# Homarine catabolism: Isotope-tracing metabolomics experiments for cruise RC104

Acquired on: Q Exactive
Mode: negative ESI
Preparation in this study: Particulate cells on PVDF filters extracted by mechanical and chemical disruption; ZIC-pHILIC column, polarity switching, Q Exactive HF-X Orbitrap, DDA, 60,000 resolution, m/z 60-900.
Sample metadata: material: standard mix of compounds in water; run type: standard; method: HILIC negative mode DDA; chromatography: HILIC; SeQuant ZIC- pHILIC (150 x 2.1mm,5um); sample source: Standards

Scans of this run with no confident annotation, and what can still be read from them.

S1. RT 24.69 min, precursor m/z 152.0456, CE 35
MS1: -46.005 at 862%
LARGE | 152.046 [precursor] / 125.035 [C5H5N2O2- (HCN lost)] / 134.035 [C6H4N3O- (H2O lost)] / 109.040 [C5H5N2O- (HNCO lost)] / 67.029 [C3H3N2- (C3H3NO2 lost)] / 81.045 [C4H5N2- (C2HNO2 lost)] / 111.019 [C4H3N2O2- (C2H3N lost)] / 110.024 [C5H4NO2- (CH2N2 lost)] / 95.024 [C4H3N2O- (C2H3NO lost)] / 68.013 [C3H2NO- (C3H4N2O lost)] / 110.035 [C4H4N3O- (C2H2O lost)] / 82.029 [C4H4NO- (C2H2N2O lost)] / 65.997 [C3NO- (C3H6N2O lost)]
MEDIUM | 124.051 [C5H6N3O- (CO lost)]
ID: Ion formula probably C6H6N3O2-.

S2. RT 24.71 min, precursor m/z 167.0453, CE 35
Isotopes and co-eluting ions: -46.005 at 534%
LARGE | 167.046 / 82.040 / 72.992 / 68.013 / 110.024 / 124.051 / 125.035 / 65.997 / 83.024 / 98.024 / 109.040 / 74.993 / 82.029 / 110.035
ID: Fragments with one fitting formula: 125.035 C5H5N2O2-, 110.035 C4H4N3O-, 110.024 C5H4NO2-, 109.040 C5H5N2O-, 98.024 C4H4NO2-, 83.024 C3H3N2O-, 82.029 C4H4NO-, 72.992 C2HO3-, 68.013 C3H2NO-. No formula scored well. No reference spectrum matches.

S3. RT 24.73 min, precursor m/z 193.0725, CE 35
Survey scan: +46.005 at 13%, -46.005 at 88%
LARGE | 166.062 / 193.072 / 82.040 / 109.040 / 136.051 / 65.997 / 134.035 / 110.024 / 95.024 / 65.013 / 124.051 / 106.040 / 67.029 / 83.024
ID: Ion formula probably C7H13O6-. This ion alone may not settle the call.

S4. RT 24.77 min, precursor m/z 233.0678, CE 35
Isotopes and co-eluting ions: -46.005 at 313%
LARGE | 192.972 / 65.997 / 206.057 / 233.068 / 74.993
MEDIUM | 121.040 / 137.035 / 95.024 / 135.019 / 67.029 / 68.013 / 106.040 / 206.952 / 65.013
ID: Fragments with one fitting formula: 106.040 C5H4N3-, 95.024 C4H3N2O-, 68.013 C3H2NO-, 67.029 C3H3N2-. No formula scored well. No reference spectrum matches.

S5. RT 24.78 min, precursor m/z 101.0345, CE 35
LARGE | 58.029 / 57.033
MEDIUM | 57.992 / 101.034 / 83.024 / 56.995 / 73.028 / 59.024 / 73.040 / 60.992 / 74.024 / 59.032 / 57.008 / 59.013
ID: Precursor loses HNCO to 58.029. Fragments with one fitting formula: 83.024 C3H3N2O-, 74.024 C2H4NO2-, 73.040 C2H5N2O-, 73.028 C3H5O2-. No formula scored well. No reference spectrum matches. The spectrum may be mixed.

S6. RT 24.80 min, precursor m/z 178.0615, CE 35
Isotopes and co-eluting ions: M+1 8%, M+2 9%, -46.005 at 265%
LARGE | 178.062 [precursor] / 151.050 [C7H7N2O2- (HCN lost)] / 65.997 [C3NO- (C5H8N2O lost)] / 137.035 [C6H5N2O2- (C2H3N lost)] / 121.040 [C6H5N2O- (C2H3NO lost)] / 107.024 [C5H3N2O- (C3H5NO lost)] / 109.040 [C5H5N2O- (C3H3NO lost)] / 65.013 [C3HN2- (C5H7NO2 lost)] / 119.024 / 160.051 [C8H6N3O- (H2O lost)] / 68.013 [C3H2NO- (C5H6N2O lost)] / 96.008 [C4H2NO2- (C4H6N2 lost)] / 133.040 [C7H5N2O- (CH3NO lost)] / 82.040 [C3H4N3- (C5H4O2 lost)]
ID: Ion formula probably C8H8N3O2-.

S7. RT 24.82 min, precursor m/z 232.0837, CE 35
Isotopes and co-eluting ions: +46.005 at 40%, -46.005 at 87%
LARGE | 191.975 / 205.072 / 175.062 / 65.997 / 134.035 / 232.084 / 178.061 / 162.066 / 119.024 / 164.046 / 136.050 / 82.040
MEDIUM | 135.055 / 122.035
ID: Fragments with one fitting formula: 122.035 C5H4N3O-, 82.040 C3H4N3-. No formula scored well. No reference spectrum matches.

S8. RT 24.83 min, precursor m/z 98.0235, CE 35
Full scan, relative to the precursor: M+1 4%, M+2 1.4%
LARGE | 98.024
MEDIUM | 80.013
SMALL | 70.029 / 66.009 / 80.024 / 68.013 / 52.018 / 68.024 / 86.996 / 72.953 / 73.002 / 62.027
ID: Precursor loses H2O to 80.013, CO to 70.029, CH2O to 68.013, CH2O2 to 52.018. Fragments with one fitting formula: 80.013 C4H2NO-, 70.029 C3H4NO-, 68.024 C2H2N3-, 68.013 C3H2NO-. No formula scored well. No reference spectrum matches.

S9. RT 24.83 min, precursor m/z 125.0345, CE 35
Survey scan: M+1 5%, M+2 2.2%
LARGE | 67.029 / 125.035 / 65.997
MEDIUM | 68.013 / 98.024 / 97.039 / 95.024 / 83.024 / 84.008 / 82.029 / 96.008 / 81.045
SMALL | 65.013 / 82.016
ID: Precursor loses HCN to 98.024, CO to 97.039, CH2O to 95.024, C2H2O to 83.024. Fragments with one fitting formula: 98.024 C4H4NO2-, 97.039 C4H5N2O-, 96.008 C4H2NO2-, 95.024 C4H3N2O-, 84.008 C3H2NO2-, 83.024 C3H3N2O-, 82.029 C4H4NO-, 81.045 C4H5N2-, 68.013 C3H2NO-, 67.029 C3H3N2-. No formula scored well. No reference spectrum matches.

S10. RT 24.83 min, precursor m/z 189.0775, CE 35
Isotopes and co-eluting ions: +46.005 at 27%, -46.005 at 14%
LARGE | 148.961 / 148.051 [C7H6N3O- (C2H3N lost)] / 162.067 / 189.078 [precursor] / 162.030 / 65.997 [C3NO- (C6H9N3 lost)] / 65.013 [C3HN2- (C6H8N2O lost)]
MEDIUM | 106.040 [C5H4N3- (C4H5NO lost)] / 91.029 [C5H3N2- (C4H6N2O lost)] / 74.993 / 121.040 [C6H5N2O- (C3H4N2 lost)] / 105.045 [C6H5N2- (C3H4N2O lost)] / 107.024 [C5H3N2O- (C4H6N2 lost)] / 134.035 [C6H4N3O- (C3H5N lost)]
ID: Ion formula probably C9H9N4O-. This ion alone may not settle the call.

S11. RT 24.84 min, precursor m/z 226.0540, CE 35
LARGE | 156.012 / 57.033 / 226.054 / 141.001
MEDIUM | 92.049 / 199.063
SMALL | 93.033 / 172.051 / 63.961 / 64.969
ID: Fragments with one fitting formula: 92.049 C6H6N-, 57.033 C3H5O-. No formula scored well. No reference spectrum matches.

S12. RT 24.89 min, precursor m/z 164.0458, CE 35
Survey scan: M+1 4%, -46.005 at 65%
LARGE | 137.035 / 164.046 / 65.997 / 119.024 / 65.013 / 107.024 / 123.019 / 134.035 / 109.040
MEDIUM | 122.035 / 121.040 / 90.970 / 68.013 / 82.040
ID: Precursor loses HCN to 137.035, CH2O to 134.035, C2H2O to 122.035, CH3NO to 119.024. Fragments with one fitting formula: 123.019 C5H3N2O2-, 122.035 C5H4N3O-, 109.040 C5H5N2O-, 82.040 C3H4N3-, 68.013 C3H2NO-. No formula scored well. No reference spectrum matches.

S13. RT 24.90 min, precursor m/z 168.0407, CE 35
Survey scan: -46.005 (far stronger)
LARGE | 141.030 [C5H5N2O3- (HCN lost)] / 168.041 [precursor] / 125.035 [C5H5N2O2- (HNCO lost)] / 111.019 [C4H3N2O2- (C2H3NO lost)] / 98.024 [C4H4NO2- (C2H2N2O lost)] / 83.024 [C3H3N2O- (C3H3NO2 lost)] / 97.040 [C4H5N2O- (C2HNO2 lost)] / 68.013 [C3H2NO- (C3H4N2O2 lost)] / 150.030 [C6H4N3O2- (H2O lost)] / 99.019 [C3H3N2O2- (C3H3NO lost)] / 85.040 [C3H5N2O- (C3HNO2 lost)] / 82.040 [C3H4N3- (C3H2O3 lost)] / 65.997 [C3NO- (C3H6N2O2 lost)] / 95.024 [C4H3N2O- (C2H3NO2 lost)]
ID: Ion formula probably C6H6N3O3-.

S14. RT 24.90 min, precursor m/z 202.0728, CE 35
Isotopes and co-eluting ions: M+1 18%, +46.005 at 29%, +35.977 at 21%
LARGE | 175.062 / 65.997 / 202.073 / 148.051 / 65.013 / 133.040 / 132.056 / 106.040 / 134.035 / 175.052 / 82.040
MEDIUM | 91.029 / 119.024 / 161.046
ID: Fragments with one fitting formula: 132.056 C7H6N3-, 106.040 C5H4N3-, 91.029 C5H3N2-, 82.040 C3H4N3-. No formula scored well. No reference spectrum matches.

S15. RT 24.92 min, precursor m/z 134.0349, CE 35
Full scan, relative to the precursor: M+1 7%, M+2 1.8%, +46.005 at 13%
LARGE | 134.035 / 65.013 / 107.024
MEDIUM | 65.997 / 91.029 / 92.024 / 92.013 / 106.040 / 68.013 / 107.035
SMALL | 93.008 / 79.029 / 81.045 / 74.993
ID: Precursor loses HCN to 107.024, CO to 106.040, C2H2O to 92.024, HNCO to 91.029. Fragments with one fitting formula: 106.040 C5H4N3-, 92.024 C4H2N3-, 91.029 C5H3N2-, 79.029 C4H3N2-. No formula scored well. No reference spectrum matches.

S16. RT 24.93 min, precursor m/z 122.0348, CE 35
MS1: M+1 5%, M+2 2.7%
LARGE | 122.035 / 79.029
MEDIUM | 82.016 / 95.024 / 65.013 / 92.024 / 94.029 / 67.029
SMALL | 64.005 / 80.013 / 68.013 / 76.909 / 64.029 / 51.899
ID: Precursor loses HCN to 95.024, CH2O to 92.024, HNCO to 79.029. Fragments with one fitting formula: 95.024 C4H3N2O-, 94.029 C5H4NO-, 92.024 C4H2N3-, 79.029 C4H3N2-, 67.029 C3H3N2-. No formula scored well. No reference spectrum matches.

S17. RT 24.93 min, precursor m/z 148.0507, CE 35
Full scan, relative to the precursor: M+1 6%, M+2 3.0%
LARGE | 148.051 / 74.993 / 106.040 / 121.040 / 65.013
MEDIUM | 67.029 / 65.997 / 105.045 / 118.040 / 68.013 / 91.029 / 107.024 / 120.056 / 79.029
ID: Precursor loses CH2O to 118.040, C2H2O to 106.040, HNCO to 105.045. Fragments with one fitting formula: 120.056 C6H6N3-, 118.040 C6H4N3-, 106.040 C5H4N3-, 105.045 C6H5N2-, 91.029 C5H3N2-, 79.029 C4H3N2-, 68.013 C3H2NO-, 67.029 C3H3N2-. No formula scored well. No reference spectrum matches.

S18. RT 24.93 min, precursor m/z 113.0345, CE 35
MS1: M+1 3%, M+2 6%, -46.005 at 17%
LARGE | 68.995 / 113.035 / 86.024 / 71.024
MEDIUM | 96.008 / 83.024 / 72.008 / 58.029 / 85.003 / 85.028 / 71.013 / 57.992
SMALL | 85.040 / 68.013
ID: Precursor loses NH3 to 96.008, HCN to 86.024, CH2O to 83.024, C2H2O to 71.024. Fragments with one fitting formula: 96.008 C4H2NO2-, 86.024 C3H4NO2-, 85.028 C4H5O2-, 83.024 C3H3N2O-, 72.008 C2H2NO2-, 71.024 C2H3N2O-, 71.013 C3H3O2-, 58.029 C2H4NO-. No formula scored well. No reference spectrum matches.

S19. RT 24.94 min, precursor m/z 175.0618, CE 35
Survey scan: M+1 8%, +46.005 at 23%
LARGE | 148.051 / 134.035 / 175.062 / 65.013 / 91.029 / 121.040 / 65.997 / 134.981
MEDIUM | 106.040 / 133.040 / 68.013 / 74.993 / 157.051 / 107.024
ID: Fragments with one fitting formula: 106.040 C5H4N3-, 91.029 C5H3N2-, 68.013 C3H2NO-. No formula scored well. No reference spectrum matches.

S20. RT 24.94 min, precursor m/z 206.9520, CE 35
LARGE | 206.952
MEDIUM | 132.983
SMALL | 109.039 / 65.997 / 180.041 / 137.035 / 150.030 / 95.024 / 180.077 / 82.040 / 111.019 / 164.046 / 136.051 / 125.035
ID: No formula scored well. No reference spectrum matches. The spectrum may be mixed.

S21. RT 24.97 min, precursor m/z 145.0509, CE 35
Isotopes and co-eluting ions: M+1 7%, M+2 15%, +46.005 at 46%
LARGE | 118.040 [C6H4N3- (HCN lost)] / 145.051 [precursor]
MEDIUM | 77.013 [C4HN2- (C3H4N2 lost)] / 65.013 [C3HN2- (C4H4N2 lost)] / 104.024 / 91.029 [C5H3N2- (C2H2N2 lost)] / 119.024 / 105.032 / 65.997 / 90.009 [C4N3- (C3H5N lost)]
SMALL | 78.918 / 92.024 [C4H2N3- (C3H3N lost)] / 64.018 / 101.060
ID: C7H5N4-; most likely C7H6N4 as [M-H]-. No structure assigned.

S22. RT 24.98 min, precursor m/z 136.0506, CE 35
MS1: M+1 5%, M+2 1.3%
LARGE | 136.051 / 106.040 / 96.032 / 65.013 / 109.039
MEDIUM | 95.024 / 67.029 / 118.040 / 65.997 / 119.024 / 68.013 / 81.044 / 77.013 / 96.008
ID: Precursor loses NH3 to 119.024, HCN to 109.039, CH2O to 106.040. Fragments with one fitting formula: 118.040 C6H4N3-, 109.039 C5H5N2O-, 106.040 C5H4N3-, 95.024 C4H3N2O-, 81.044 C4H5N2-, 68.013 C3H2NO-, 67.029 C3H3N2-. No formula scored well. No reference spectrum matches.

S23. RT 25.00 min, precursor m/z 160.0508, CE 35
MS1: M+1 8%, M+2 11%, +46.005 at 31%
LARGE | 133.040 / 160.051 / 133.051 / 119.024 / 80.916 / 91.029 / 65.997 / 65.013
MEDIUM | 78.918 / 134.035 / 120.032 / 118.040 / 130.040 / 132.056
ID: Precursor loses CH2O to 130.040, C2H2O to 118.040. Fragments with one fitting formula: 132.056 C7H6N3-, 130.040 C7H4N3-, 118.040 C6H4N3-, 91.029 C5H3N2-. No formula scored well. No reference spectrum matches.

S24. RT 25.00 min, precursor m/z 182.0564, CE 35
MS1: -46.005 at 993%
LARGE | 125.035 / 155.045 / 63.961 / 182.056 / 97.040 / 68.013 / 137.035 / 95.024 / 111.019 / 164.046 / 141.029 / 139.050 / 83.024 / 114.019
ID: Precursor loses CH3NO to 137.035. Fragments with one fitting formula: 141.029 C5H5N2O3-, 139.050 C6H7N2O2-, 125.035 C5H5N2O2-, 114.019 C4H4NO3-, 111.019 C4H3N2O2-, 97.040 C4H5N2O-, 95.024 C4H3N2O-, 83.024 C3H3N2O-, 68.013 C3H2NO-. No formula scored well. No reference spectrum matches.

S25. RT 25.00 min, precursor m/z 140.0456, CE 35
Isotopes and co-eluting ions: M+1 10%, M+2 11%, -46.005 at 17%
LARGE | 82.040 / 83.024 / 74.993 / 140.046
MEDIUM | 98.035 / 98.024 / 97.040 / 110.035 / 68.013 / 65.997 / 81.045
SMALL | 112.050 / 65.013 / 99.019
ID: Precursor loses CH2O to 110.035, C2H2O to 98.035, HNCO to 97.040. Fragments with one fitting formula: 110.035 C4H4N3O-, 98.035 C3H4N3O-, 98.024 C4H4NO2-, 97.040 C4H5N2O-, 83.024 C3H3N2O-, 82.040 C3H4N3-, 81.045 C4H5N2-, 68.013 C3H2NO-. No formula scored well. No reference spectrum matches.
